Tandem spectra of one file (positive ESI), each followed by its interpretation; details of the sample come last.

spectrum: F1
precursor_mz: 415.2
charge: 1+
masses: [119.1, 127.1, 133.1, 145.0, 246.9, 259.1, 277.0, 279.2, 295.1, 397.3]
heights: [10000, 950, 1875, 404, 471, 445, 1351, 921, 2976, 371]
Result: Ion formula probably C24H31O6+. The call may need more than this one scan. (p = 0.82). Retention 40.5 min. CE 35.

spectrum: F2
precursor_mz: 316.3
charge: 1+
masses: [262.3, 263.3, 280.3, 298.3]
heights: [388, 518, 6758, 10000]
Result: Ion formula probably C18H38NO3+. The call may need more than this one scan. Retention 33.8 min. CE 35.

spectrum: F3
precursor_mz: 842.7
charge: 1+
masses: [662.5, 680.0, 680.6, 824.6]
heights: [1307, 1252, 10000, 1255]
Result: Ion formula probably C48H92NO10+. The call may need more than this one scan. (p = 0.65). Retention 51.8 min. CE 35.

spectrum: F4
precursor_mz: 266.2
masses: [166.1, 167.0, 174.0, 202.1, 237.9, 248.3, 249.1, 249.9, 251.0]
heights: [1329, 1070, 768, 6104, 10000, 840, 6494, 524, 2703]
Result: Ion formula probably C13H32NO4+. The call may need more than this one scan. Retention 24.9 min. CE 35.
